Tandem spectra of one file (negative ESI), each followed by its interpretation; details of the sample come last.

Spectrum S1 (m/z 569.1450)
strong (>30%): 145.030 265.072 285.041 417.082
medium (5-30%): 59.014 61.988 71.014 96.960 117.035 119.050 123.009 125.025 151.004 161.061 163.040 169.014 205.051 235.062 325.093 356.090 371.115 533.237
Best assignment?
Ion formula probably C32H25O10-. (p = 0.59). CE 27.5.
Annotated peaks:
m/z 59.014 C2H3O2-
m/z 71.014 C3H3O2-
m/z 117.035 C8H5O-
m/z 119.050 C8H7O-
m/z 125.025 C6H5O3-
m/z 145.030 C9H5O2-
m/z 161.061 C10H9O2-
m/z 163.040 C9H7O3-
m/z 169.014 C7H5O5-
m/z 205.051 C11H9O4-
m/z 235.062 C12H11O5-
m/z 265.072 C13H13O6-
m/z 285.041 C15H9O6-
m/z 371.115 C20H19O7-
m/z 417.082 C20H17O10-

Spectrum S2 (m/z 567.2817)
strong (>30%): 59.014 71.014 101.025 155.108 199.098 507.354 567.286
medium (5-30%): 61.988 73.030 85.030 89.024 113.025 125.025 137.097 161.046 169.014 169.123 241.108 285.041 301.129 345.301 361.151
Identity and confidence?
The ion is C29H43O11-. (p = 0.97). CE 27.5.
Annotated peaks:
m/z 59.014 C2H3O2-
m/z 71.014 C3H3O2-
m/z 73.030 C3H5O2-
m/z 85.030 C4H5O2-
m/z 89.024 C3H5O3-
m/z 101.025 C4H5O3-
m/z 113.025 C5H5O3-
m/z 125.025 C6H5O3-
m/z 137.097 C9H13O-
m/z 155.108 C9H15O2-
m/z 161.046 C6H9O5-
m/z 169.014 C7H5O5-
m/z 169.123 C10H17O2-
m/z 199.098 C10H15O4-
m/z 241.108 C12H17O5-
m/z 285.041 C15H9O6-
m/z 301.129 C14H21O7-
m/z 361.151 C16H25O9-
m/z 567.286 C29H43O11- (precursor)

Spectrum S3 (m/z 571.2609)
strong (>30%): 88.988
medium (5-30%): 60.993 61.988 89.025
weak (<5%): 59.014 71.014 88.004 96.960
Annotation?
Low-mass fragments fit 89.025 C3H5O3-. Ranked ion formulas (unconfirmed): C27H44N2O7PS- 0.20. CE 27.5.

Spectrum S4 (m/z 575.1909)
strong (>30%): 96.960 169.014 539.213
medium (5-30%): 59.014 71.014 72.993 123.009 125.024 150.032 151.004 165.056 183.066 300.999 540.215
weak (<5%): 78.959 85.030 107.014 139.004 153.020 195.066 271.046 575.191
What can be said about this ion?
Ion formula probably C26H36ClO12-. (p = 0.59). CE 27.5.
Annotated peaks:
m/z 59.014 C2H3O2-
m/z 71.014 C3H3O2-
m/z 72.993 C2HO3-
m/z 78.959 CClO2-
m/z 85.030 C4H5O2-
m/z 125.024 C6H5O3-
m/z 153.020 C7H5O4-
m/z 165.056 C9H9O3-
m/z 169.014 C7H5O5-
m/z 183.066 C9H11O4-
m/z 195.066 C10H11O4-
m/z 271.046 C11H11O8-
m/z 539.213 C26H35O12- (loss of HCl)
m/z 575.191 C26H36ClO12- (precursor)

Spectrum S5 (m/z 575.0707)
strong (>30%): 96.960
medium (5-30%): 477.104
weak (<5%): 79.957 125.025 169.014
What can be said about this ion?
Reads as inorganic or metal-containing ion. (p = 0.80). CE 27.5.

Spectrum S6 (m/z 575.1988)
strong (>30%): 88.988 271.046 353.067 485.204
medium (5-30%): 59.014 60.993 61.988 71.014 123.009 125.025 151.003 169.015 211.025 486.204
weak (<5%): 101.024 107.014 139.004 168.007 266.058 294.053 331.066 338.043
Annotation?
Low-mass fragments fit 125.025 C6H5O3-, 71.014 C3H3O2-, 59.014 C2H3O2-. CE 27.5.

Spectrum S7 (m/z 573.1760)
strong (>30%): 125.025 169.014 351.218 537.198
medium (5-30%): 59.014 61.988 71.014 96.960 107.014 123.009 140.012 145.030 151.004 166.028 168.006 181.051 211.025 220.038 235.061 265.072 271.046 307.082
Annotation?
Low-mass fragments fit 125.025 C6H5O3-, 71.014 C3H3O2-, 59.014 C2H3O2-. CE 27.5.

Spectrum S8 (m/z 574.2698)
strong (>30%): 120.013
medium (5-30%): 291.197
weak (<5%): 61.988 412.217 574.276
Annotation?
Ion formula probably C27H44NO10S-. (p = 0.74). CE 27.5.
Annotated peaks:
m/z 120.013 C3H6NO2S-
m/z 291.197 C18H27O3-
m/z 412.217 C21H34NO5S-
m/z 574.276 C27H44NO10S- (precursor)

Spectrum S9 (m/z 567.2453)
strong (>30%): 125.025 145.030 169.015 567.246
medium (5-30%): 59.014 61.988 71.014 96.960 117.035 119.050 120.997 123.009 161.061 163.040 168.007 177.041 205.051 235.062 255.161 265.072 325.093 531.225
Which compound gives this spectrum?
Ion formula probably C28H39O12-. (p = 0.83). CE 27.5.
Annotated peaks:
m/z 59.014 C2H3O2-
m/z 71.014 C3H3O2-
m/z 117.035 C8H5O-
m/z 119.050 C8H7O-
m/z 125.025 C6H5O3-
m/z 145.030 C9H5O2-
m/z 161.061 C10H9O2-
m/z 163.040 C9H7O3-
m/z 168.007 C7H4O5-•
m/z 169.015 C7H5O5-
m/z 177.041 C6H9O6-
m/z 205.051 C11H9O4-
m/z 235.062 C12H11O5-
m/z 255.161 C14H23O4-
m/z 265.072 C13H13O6-
m/z 325.093 C15H17O8-
m/z 531.225 C28H35O10- (loss of 2 H2O)
m/z 567.246 C28H39O12- (precursor)

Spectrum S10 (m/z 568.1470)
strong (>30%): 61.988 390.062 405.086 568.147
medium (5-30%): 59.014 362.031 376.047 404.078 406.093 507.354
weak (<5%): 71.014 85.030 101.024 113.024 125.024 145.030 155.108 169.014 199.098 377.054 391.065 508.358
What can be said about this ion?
Ion formula probably C28H26NO12-. (p = 0.59). CE 27.5.
Annotated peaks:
m/z 59.014 C2H3O2-
m/z 71.014 C3H3O2-
m/z 85.030 C4H5O2-
m/z 101.024 C4H5O3-
m/z 145.030 C9H5O2-
m/z 155.108 C9H15O2-
m/z 199.098 C10H15O4-
m/z 390.062 C21H12NO7-
m/z 404.078 C22H14NO7-
m/z 405.086 C22H15NO7-•
m/z 406.093 C22H16NO7-
m/z 568.147 C28H26NO12- (precursor)

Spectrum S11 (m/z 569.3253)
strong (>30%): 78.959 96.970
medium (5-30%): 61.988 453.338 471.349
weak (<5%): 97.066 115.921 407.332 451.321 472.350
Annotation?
Ion formula probably C30H50O8P-. (p = 0.67). CE 27.5.
Annotated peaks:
m/z 78.959 O3P-
m/z 96.970 H2O4P-
m/z 471.349 C30H47O4- (loss of H3PO4)

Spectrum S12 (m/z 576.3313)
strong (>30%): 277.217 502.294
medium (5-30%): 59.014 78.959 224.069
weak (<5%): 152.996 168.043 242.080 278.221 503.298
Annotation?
C28H51NO9P-; most likely C26H48NO7P as [M+CH3COO]-. No structure assigned. Likely class: Glycerophospholipids. (p = 0.85). CE 27.5.
Annotated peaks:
m/z 59.014 C2H3O2-
m/z 78.959 O3P-
m/z 168.043 C4H11NO4P-
m/z 224.069 C7H15NO5P-
m/z 277.217 C18H29O2-
m/z 502.294 C25H45NO7P- (loss of C3H6O2)

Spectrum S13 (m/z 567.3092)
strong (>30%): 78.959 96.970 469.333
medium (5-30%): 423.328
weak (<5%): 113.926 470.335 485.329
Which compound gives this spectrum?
Ion formula probably C30H48O8P-. (p = 0.70). CE 27.5.
Annotated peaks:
m/z 78.959 O3P-
m/z 96.970 H2O4P-
m/z 423.328 C29H43O2-
m/z 469.333 C30H45O4- (loss of H3PO4)

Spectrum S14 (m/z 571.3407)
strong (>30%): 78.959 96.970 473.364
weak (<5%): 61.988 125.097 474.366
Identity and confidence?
Ion formula probably C30H52O8P-. (p = 0.83). CE 27.5.
Annotated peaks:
m/z 78.959 O3P-
m/z 96.970 H2O4P-
m/z 473.364 C30H49O4- (loss of H3PO4)

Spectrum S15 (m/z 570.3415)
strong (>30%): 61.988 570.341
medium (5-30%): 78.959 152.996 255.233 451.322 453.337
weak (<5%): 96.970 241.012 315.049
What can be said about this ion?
Ranked ion formulas (unconfirmed): C26H53NO10P- 0.82. Under C26H53NO10P-: peaks explained: 453.337 C23H50O6P-, 255.233 C16H31O2-, 241.012 C6H10O8P-, 152.996 C3H6O5P-, 78.959 O3P-. CE 27.5.

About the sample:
Organism listed for the study: Punica granatum
Instrument: Q Exactive
Dataset: Reference metabolome of Punica granatum, several tissues, redundant spectra removed
